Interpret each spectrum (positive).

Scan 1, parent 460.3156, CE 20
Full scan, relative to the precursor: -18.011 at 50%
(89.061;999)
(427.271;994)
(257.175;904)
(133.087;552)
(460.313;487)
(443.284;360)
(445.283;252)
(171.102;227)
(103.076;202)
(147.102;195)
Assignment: By mass alone: 89.061 C4H9O2+. Possible markers: 89.061 (polyethylene glycol unit). No confident formula. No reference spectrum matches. Observed at 2.4 min.

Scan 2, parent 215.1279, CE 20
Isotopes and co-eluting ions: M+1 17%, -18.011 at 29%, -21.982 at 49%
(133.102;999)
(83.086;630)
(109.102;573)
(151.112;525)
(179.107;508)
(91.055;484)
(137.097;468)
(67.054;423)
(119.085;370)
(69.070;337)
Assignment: A weak lead: FA 11:2;O2, C11H18O4, [M+H]+. Observed at 2.4 min.
Peak formulas, by exact mass: 67.054 C5H7+ | 69.070 C5H9+ | 83.086 C6H11+ | 91.055 C7H7+ | 109.102 C8H13+ | 119.085 C9H11+ (C2H8O4 lost) | 133.102 C10H13+ (CH6O4 lost) | 137.097 C9H13O+ (C2H6O3 lost) | 151.112 C10H15O+ (CH2O2 + H2O lost) | 179.107 C11H15O2+ (2 H2O lost)

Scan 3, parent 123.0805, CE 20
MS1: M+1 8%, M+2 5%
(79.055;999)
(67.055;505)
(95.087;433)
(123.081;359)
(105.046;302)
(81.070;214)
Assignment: Ion C8H11O+, likely [M+H]+ of C8H10O; structure open. Observed at 2.6 min.
Candidates for C8H10O [M+H]+, with the chance of each: 0.05 1-Phenylethanol, CC(O)c1ccccc1 | 0.04 2-Phenylethanol, OCCc1ccccc1 | 0.03 2-Ethylphenol, CCc1ccccc1O | 0.88 other
Peak formulas, by exact mass: 67.055 C5H7+ (C3H4O lost) | 79.055 C6H7+ (C2H4O lost) | 81.070 C6H9+ (C2H2O lost) | 95.087 C7H11+ (CO lost) | 123.081 precursor

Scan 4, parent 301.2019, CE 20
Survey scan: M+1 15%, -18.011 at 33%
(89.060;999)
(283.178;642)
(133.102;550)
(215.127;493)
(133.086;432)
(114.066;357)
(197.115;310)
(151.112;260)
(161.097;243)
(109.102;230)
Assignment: Ion C16H29O5+, likely [M+H-H2O]+ of C16H30O6; structure open. Another ion of the same compound would help confirm this. Observed at 2.6 min.
Peak formulas, by exact mass: 89.060 C4H9O2+ | 109.102 C8H13+ | 133.086 C6H13O3+ | 133.102 C10H13+ | 151.112 C10H15O+ | 161.097 C11H13O+ | 215.127 C11H19O4+ (C5H10O lost)

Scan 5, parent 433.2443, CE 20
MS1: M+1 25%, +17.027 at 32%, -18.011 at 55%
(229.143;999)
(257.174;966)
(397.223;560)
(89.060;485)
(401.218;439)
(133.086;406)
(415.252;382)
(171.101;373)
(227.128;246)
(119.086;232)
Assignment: Tentative composition C22H33N4O5+. The call may need more than this one scan. Observed at 2.6 min.
Peak formulas, by exact mass: 119.086 C9H11+ | 171.101 C9H15O3+ | 229.143 C12H21O4+ | 397.223 C22H29N4O3+ (2 H2O lost) | 401.218 C21H29N4O4+ (CH4O lost)

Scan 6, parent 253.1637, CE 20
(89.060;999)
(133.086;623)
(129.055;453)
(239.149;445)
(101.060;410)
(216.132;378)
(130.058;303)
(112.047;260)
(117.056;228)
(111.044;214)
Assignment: Ion C11H25O6+, likely [M+H]+ of C11H24O6; structure open. A better scan would help confirm this. Observed at 2.7 min.
Candidates for C11H24O6 [M+H]+, with the chance of each: 0.17 COCCOCCOCOCCOCCOC | 0.04 2,5,8,11,14-Pentaoxahexadecan-16-ol, COCCOCCOCCOCCOCCO | 0.79 other
Peak formulas, by exact mass: 89.060 C4H9O2+ | 101.060 C5H9O2+ | 111.044 C6H7O2+ | 117.056 C5H9O3+ | 129.055 C6H9O3+ | 133.086 C6H13O3+ | 239.149 C10H23O6+ (CH2 lost)

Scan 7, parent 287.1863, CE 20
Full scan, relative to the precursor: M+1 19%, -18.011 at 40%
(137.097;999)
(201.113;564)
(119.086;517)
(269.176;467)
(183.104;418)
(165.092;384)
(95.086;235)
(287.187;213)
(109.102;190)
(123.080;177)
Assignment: Ion C15H27O5+, likely [M+H]+ of C15H26O5; structure open. Observed at 2.7 min.
Peak formulas, by exact mass: 95.086 C7H11+ | 109.102 C8H13+ | 119.086 C9H11+ | 123.080 C8H11O+ | 137.097 C9H13O+ | 201.113 C10H17O4+ (C5H10O lost) | 269.176 C15H25O4+ (H2O lost) | 287.187 precursor

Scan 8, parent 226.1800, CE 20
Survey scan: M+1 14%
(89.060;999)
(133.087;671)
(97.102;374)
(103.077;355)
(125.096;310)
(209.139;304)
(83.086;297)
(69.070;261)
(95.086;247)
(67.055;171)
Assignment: Tentative composition C13H24NO2+. Observed at 2.7 min.
Peak formulas, by exact mass: 67.055 C5H7+ | 69.070 C5H9+ | 83.086 C6H11+ | 95.086 C7H11+ | 97.102 C7H13+ | 103.077 C5H11O2+ | 125.096 C8H13O+

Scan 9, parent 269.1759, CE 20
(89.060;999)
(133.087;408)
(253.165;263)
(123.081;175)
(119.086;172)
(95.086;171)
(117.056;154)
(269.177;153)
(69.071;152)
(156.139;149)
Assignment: Ion C15H25O4+, likely [M+H-H2O]+ of C15H26O5; structure open. Another ion of the same compound would help confirm this. Observed at 2.8 min.
Peak formulas, by exact mass: 69.071 C5H9+ | 95.086 C7H11+ | 117.056 C5H9O3+ | 119.086 C9H11+ | 123.081 C8H11O+ | 269.177 precursor

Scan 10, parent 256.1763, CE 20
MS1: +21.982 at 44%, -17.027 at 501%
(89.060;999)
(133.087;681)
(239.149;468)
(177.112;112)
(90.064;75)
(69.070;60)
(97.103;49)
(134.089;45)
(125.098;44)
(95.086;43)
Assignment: [M+NH4]+ of C10H22O6, probably pentaethylene glycol, OCCOCCOCCOCCOCCO. Observed at 2.8 min.
Candidates for C10H22O6 [M+NH4]+, with the chance of each: 0.90 pentaethylene glycol, OCCOCCOCCOCCOCCO | 0.10 other
Peak formulas, by exact mass: 69.070 C5H9+ | 89.060 C4H9O2+ | 95.086 C7H11+ | 97.103 C7H13+ | 133.087 C6H13O3+ | 177.112 C8H17O4+ (C2H9NO2 lost) | 239.149 C10H23O6+ (NH3 lost)

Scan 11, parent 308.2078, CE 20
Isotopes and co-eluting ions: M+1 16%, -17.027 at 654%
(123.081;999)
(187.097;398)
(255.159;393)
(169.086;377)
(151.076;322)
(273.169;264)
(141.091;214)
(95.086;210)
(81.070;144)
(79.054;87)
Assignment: Ion C14H30NO6+, likely [M+NH4]+ of C14H26O6; structure open. Observed at 2.8 min.
Peak formulas, by exact mass: 79.054 C6H7+ | 81.070 C6H9+ | 95.086 C7H11+ | 123.081 C8H11O+ | 141.091 C8H13O2+ | 151.076 C9H11O2+ | 169.086 C9H13O3+ | 255.159 C14H23O4+ (2 H2O + NH3 lost) | 273.169 C14H25O5+ (H2O + NH3 lost)

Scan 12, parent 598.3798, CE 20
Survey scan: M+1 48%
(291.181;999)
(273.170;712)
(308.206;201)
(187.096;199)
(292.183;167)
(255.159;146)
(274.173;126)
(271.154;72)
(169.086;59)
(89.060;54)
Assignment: Tentative formulas, best first: C28H56NO12+ 0.55. The first would be C28H52O12 as [M+NH4]+. Under C28H56NO12+: peaks explained: 308.206 C14H30NO6+, 291.181 C14H27O6+, 273.170 C14H25O5+, 271.154 C14H23O5+, 255.159 C14H23O4+, 187.096 C9H15O4+, 169.086 C9H13O3+, 89.060 C4H9O2+. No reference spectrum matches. Observed at 2.9 min.

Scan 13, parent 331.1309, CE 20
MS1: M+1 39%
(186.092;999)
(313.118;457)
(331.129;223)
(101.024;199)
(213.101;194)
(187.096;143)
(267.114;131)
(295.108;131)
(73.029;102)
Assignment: Tentative composition C17H19N2O5+. Observed at 2.9 min.
Peak formulas, by exact mass: 73.029 C3H5O2+ | 101.024 C4H5O3+ | 186.092 C12H12NO+ | 213.101 C13H13N2O+ | 267.114 C16H15N2O2+ (CH2O2 + H2O lost) | 295.108 C17H15N2O3+ (2 H2O lost) | 313.118 C17H17N2O4+ (H2O lost) | 331.129 precursor

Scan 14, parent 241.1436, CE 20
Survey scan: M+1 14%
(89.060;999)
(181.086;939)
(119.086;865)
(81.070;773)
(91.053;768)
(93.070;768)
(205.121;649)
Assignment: Tentative composition C13H21O4+. Observed at 3.0 min.
Peak formulas, by exact mass: 81.070 C6H9+ | 89.060 C4H9O2+ | 91.053 C7H7+ | 93.070 C7H9+ | 119.086 C9H11+ | 181.086 C10H13O3+ (C3H8O lost)

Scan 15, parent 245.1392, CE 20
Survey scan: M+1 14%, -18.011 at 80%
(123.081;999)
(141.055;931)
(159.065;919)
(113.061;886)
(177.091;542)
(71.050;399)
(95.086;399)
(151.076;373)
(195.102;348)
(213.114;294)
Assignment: Ion C12H21O5+, likely [M+H]+ of C12H20O5; structure open. Observed at 3.1 min.
Peak formulas, by exact mass: 71.050 C4H7O+ | 95.086 C7H11+ | 113.061 C6H9O2+ | 123.081 C8H11O+ | 141.055 C7H9O3+ | 151.076 C9H11O2+ (C3H10O3 lost) | 159.065 C7H11O4+ (C5H10O lost) | 177.091 C11H13O2+ (CH8O3 lost) | 195.102 C11H15O3+ (CH6O2 lost) | 213.114 C11H17O4+ (CH4O lost)

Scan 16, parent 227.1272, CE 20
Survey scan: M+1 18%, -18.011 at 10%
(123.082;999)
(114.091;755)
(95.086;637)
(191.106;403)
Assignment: Ion C12H19O4+, likely [M+H]+ of C12H18O4; structure open. A better scan would help confirm this. Observed at 3.1 min.
Peak formulas, by exact mass: 95.086 C7H11+ | 123.082 C8H11O+ | 191.106 C12H15O2+ (2 H2O lost)

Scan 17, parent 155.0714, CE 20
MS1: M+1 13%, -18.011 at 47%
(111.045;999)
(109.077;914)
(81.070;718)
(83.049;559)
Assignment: Tentative composition C8H11O3+. A better scan would help confirm this. Observed at 3.1 min.
Peak formulas, by exact mass: 81.070 C6H9+ (C2H2O3 lost) | 83.049 C5H7O+ (C3H4O2 lost) | 111.045 C6H7O2+ (C2H4O lost)

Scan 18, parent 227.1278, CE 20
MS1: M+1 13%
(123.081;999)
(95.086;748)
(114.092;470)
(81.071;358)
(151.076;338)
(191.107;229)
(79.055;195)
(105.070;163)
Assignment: Ion C12H19O4+, likely [M+H]+ of C12H18O4; structure open. Observed at 3.1 min.
Peak formulas, by exact mass: 79.055 C6H7+ | 81.071 C6H9+ | 95.086 C7H11+ | 105.070 C8H9+ | 123.081 C8H11O+ | 151.076 C9H11O2+ (C3H8O2 lost) | 191.107 C12H15O2+ (2 H2O lost)

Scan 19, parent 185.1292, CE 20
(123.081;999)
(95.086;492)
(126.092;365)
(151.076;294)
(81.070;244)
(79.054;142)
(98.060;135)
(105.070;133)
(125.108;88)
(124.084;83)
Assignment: Ion C9H17N2O2+, likely [M+H]+ of C9H16N2O2; structure open. Observed at 3.2 min.
Candidates for C9H16N2O2 [M+H]+, with the chance of each: 0.48 N-[3-(2-oxopyrrolidin-1-yl)propyl]acetamide, CC(=O)NCCCN1CCCC1=O | 0.52 other
Peak formulas, by exact mass: 79.054 C6H7+ | 81.070 C6H9+ | 95.086 C7H11+ (C2H6N2O2 lost) | 98.060 C5H8NO+ (C4H9NO lost) | 105.070 C8H9+ (CH8N2O2 lost) | 123.081 C8H11O+ (CH6N2O lost) | 125.108 C7H13N2+ (C2H4O2 lost) | 126.092 C7H12NO+ (C2H5NO lost)

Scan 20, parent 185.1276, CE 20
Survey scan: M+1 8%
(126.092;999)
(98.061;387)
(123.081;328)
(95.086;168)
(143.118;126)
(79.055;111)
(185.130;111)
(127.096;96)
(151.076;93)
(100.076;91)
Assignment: Ion C9H17N2O2+, likely [M+H]+ of C9H16N2O2; structure open. Observed at 3.3 min.
Candidates for C9H16N2O2 [M+H]+, with the chance of each: 0.48 N-[3-(2-oxopyrrolidin-1-yl)propyl]acetamide, CC(=O)NCCCN1CCCC1=O | 0.52 other
Peak formulas, by exact mass: 79.055 C6H7+ | 95.086 C7H11+ (C2H6N2O2 lost) | 98.061 C5H8NO+ (C4H9NO lost) | 100.076 C5H10NO+ (C4H7NO lost) | 123.081 C8H11O+ (CH6N2O lost) | 126.092 C7H12NO+ (C2H5NO lost) | 143.118 C7H15N2O+ (C2H2O lost) | 185.130 precursor

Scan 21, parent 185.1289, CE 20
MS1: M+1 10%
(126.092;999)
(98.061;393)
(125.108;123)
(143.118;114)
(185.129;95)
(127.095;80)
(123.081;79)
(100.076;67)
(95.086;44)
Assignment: [M+H]+ of C9H16N2O2, probably N-[3-(2-oxopyrrolidin-1-yl)propyl]acetamide, CC(=O)NCCCN1CCCC1=O. Observed at 3.3 min.
Candidates for C9H16N2O2 [M+H]+, with the chance of each: 0.76 N-[3-(2-oxopyrrolidin-1-yl)propyl]acetamide, CC(=O)NCCCN1CCCC1=O | 0.24 other
Peak formulas, by exact mass: 95.086 C7H11+ (C2H6N2O2 lost) | 98.061 C5H8NO+ (C4H9NO lost) | 100.076 C5H10NO+ (C4H7NO lost) | 123.081 C8H11O+ (CH6N2O lost) | 125.108 C7H13N2+ (C2H4O2 lost) | 126.092 C7H12NO+ (C2H5NO lost) | 143.118 C7H15N2O+ (C2H2O lost) | 185.129 precursor

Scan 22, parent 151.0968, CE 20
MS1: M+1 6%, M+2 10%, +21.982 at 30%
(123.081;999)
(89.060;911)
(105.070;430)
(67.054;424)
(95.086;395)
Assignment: Composition C6H15O4+; not identified further. Some main peaks are unassigned, so the spectrum may be mixed. Observed at 3.3 min.

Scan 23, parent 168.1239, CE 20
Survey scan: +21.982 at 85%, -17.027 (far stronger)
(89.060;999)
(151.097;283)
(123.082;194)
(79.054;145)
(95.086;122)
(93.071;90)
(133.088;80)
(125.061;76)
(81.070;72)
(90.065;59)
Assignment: [M+NH4]+ of C6H14O4, probably Triethylene glycol, OCCOCCOCCO. Class: Organooxygen compounds. Observed at 3.3 min.
Candidates for C6H14O4 [M+NH4]+, with the chance of each: 0.78 Triethylene glycol, OCCOCCOCCO | 0.22 other
Peak formulas, by exact mass: 79.054 C6H7+ (H11NO4 lost) | 89.060 C4H9O2+ (C2H9NO2 lost) | 151.097 C6H15O4+ (NH3 lost)

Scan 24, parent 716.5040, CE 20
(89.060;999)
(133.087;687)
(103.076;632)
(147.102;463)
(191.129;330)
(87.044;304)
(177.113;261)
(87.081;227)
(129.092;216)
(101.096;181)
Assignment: By mass alone: 89.060 C4H9O2+, 87.081 C5H11O+, 87.044 C4H7O2+. Possible markers: 89.060 (polyethylene glycol unit). No confident formula. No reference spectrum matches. The spectrum may be mixed. Observed at 3.5 min.

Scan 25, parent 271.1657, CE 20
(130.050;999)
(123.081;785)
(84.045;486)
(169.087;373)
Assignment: A weak lead: FA 8:1 amide of glutamine, C13H22N2O4, [M+H]+. Observed at 3.6 min.
Peak formulas, by exact mass: 84.045 C4H6NO+ | 123.081 C8H11O+ | 130.050 C5H8NO3+ | 169.087 C9H13O3+

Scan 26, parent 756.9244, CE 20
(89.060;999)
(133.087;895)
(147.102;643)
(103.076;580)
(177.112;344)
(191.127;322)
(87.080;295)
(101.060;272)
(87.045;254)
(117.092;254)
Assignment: By mass alone: 117.092 C6H13O2+, 103.076 C5H11O2+, 89.060 C4H9O2+, 87.045 C4H7O2+. Possible markers: 89.060 (polyethylene glycol unit). No confident formula. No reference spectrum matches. The spectrum may be mixed. Observed at 3.7 min.

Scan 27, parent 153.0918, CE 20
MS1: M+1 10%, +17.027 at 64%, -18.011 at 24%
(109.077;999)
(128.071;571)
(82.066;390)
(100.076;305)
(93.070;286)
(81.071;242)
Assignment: Composition C9H13O2+; not identified further. A better scan would help confirm this. Some main peaks are unassigned, so the spectrum may be mixed. Observed at 3.7 min.

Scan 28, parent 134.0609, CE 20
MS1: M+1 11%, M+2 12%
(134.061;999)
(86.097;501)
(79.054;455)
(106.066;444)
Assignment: Composition C8H8NO+; not identified further. Observed at 3.8 min.
Candidates, with the chance of each: 0.10 2-Amino-3-methylbenzoic acid, Cc1cccc(C(=O)O)c1N as [M+H-H2O]+ | 0.05 2,3-dihydroindol-7-one, O=C1C=CC=C2CCN=C12 as [M+H]+ | 0.05 2-Oxindole, O=C1Cc2ccccc2N1 as [M+H]+ | 0.05 2-hydroxycyclohepta-1,3,6-triene-1-carbonitrile, N#CC1=C(O)C=CCC=C1 as [M+H]+ | 0.05 1,5-dihydrocyclopenta[b]pyridin-4-one, O=c1cc[nH]c2c1CC=C2 as [M+H]+ | 0.70 other
Peak formulas, by exact mass: 79.054 C6H7+ (C2HNO lost) | 106.066 C7H8N+ (CO lost) | 134.061 precursor

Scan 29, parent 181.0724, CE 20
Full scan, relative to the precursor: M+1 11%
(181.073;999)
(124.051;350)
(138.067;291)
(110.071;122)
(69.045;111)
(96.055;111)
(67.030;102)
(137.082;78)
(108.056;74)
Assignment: Tentatively Theobromine, Cn1cnc2c1c(=O)[nH]c(=O)n2C or a related isomer (C7H8N4O2, [M+H]+). Class: Imidazopyrimidines. Observed at 3.8 min.
Candidates for C7H8N4O2 [M+H]+, with the chance of each: 0.28 Theobromine, Cn1cnc2c1c(=O)[nH]c(=O)n2C | 0.13 3,7-dimethyl-9H-purine-6,8-dione, Cn1cnc(=O)c2c1[nH]c(=O)n2C | 0.09 1,6-dimethylimidazo[1,2-a][1,3,5]triazine-2,4-dione, Cc1cnc2n(C)c(=O)[nH]c(=O)n12 | 0.06 1,7-dimethyl-9H-purine-6,8-dione, Cn1cnc2[nH]c(=O)n(C)c2c1=O | 0.06 Cn1c(O)nc2c1cnc(=O)n2C (in silico) | 0.38 other
Peak formulas, by exact mass: 67.030 C3H3N2+ | 69.045 C3H5N2+ | 96.055 C4H6N3+ (C3H3NO2 lost) | 108.056 C5H6N3+ (C2H3NO2 lost) | 110.071 C5H8N3+ (C2HNO2 lost) | 124.051 C5H6N3O+ (C2H3NO lost) | 137.082 C6H9N4+ (CO2 lost) | 138.067 C6H8N3O+ (HNCO lost) | 181.073 precursor

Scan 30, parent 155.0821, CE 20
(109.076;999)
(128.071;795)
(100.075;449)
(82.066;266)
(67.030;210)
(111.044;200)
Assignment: [M+H]+ of C7H10N2O2, probably 1-(cyanomethyl)pyrrolidine-2-carboxylic acid, N#CCN1CCCC1C(=O)O. Observed at 3.9 min.
Candidates for C7H10N2O2 [M+H]+, with the chance of each: 0.72 1-(cyanomethyl)pyrrolidine-2-carboxylic acid, N#CCN1CCCC1C(=O)O | 0.28 other
Peak formulas, by exact mass: 67.030 C3H3N2+ (C4H8O2 lost) | 82.066 C5H8N+ (C2H3NO2 lost) | 100.075 C5H10NO+ (C2HNO lost) | 109.076 C6H9N2+ (CH2O2 lost) | 111.044 C6H7O2+ (CH4N2 lost) | 128.071 C6H10NO2+ (HCN lost)

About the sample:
Source: Homo sapiens
MS platform: Bruker Impact II QqTOF
Preparation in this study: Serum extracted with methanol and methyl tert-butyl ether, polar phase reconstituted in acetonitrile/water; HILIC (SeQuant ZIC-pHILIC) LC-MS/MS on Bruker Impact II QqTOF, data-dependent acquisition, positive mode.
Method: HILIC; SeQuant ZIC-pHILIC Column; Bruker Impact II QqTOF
Material: serum
Clinical group: decompensated NAFLD-related cirrhosis
Sample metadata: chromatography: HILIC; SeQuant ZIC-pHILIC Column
Title: Cirrhosis-related metabolomics study
